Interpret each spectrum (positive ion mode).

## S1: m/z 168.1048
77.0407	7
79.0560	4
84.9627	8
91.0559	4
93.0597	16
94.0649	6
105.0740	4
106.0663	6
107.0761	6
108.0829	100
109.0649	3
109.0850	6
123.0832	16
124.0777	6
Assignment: Losses from the precursor: C2H4O2 to 108.0829. Elutes at 4.2 min.

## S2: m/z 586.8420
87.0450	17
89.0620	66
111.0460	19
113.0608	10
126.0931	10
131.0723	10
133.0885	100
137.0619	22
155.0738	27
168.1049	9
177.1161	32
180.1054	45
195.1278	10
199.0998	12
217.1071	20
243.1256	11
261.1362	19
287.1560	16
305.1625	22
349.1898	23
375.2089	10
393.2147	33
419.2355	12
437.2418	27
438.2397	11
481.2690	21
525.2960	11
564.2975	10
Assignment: Low-mass fragments fit 126.0931 C7H12NO+, 87.0450 C4H7O2+. Elutes at 4.3 min.

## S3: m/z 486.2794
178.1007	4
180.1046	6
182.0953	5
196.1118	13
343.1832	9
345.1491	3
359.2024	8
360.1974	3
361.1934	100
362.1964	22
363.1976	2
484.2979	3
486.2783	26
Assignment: Formula candidates: C27H40N3O3S+ (score 0.13, explains 87%). Elutes at 4.4 min.

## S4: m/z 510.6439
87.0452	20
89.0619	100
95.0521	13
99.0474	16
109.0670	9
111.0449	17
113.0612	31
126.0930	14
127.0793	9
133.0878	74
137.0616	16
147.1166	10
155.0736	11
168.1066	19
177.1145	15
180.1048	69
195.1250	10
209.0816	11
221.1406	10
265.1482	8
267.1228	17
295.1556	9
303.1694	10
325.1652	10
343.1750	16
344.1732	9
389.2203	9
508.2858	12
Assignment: Low-mass fragments fit 126.0930 C7H12NO+, 113.0612 C6H9O2+, 87.0452 C4H7O2+. Elutes at 4.6 min.

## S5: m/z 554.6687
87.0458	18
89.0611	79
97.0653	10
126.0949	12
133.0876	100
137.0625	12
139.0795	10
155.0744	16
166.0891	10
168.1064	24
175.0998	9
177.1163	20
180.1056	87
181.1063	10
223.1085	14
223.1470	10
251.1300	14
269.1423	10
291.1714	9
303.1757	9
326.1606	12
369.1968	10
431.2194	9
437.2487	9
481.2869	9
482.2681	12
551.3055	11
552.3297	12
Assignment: Low-mass fragments fit 89.0611 C4H9O2+, 87.0458 C4H7O2+. Often a marker: 89.0611 (polyethylene glycol unit); isomers are possible. Elutes at 4.7 min.

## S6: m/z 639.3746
126.0911	7	C7H12NO+
180.1012	43	C10H14NO2+
181.1064	6
213.1253	8
255.1222	5
277.1580	5	C20H21O+
289.1526	7
293.1855	7	C16H25N2O3+
295.1650	10	C15H23N2O4+
301.1562	19
303.1734	10
304.1736	5	C14H26NO6+
305.1836	6
331.1219	6
343.1677	20
344.1728	37
345.1747	14
422.2444	6	C25H32N3O3+
423.2470	7	C22H35N2O6+
468.2501	100	C26H34N3O5+
469.2538	28
470.2517	9
511.2420	13	C28H35N2O7+
593.3327	68	C33H45N4O6+ (C2H6O lost)
594.3377	32
595.3311	8
636.3246	15
637.3205	13
Assignment: Likely formula C35H50N4O7 ([M+H]+, ion C35H51N4O7+). Class: Tetrapyrroles and derivatives. Elutes at 4.8 min.

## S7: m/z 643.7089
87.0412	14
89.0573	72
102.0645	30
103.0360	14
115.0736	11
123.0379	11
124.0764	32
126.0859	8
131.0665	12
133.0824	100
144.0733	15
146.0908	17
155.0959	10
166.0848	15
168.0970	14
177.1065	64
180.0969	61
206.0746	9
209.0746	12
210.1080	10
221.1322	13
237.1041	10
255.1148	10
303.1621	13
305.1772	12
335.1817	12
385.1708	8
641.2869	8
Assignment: Low-mass fragments fit 146.0908 C5H12N3O2+. Elutes at 5.0 min.

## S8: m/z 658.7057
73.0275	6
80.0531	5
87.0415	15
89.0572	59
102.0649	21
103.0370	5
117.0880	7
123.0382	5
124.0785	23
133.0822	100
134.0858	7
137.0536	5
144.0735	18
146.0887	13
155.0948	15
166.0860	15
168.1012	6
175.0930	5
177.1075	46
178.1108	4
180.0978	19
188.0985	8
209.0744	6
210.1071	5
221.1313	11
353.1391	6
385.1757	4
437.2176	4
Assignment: Low-mass fragments fit 102.0649 C3H8N3O+, 73.0275 C3H5O2+. Elutes at 5.0 min.

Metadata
Organism or sample type: Homo sapiens
Acquired on: maXis
Preparation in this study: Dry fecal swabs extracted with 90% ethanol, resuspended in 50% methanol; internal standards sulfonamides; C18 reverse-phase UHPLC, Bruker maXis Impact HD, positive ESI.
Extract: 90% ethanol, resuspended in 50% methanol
Material: feces (swab extract)
Method: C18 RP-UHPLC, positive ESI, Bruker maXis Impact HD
Title: feeding study
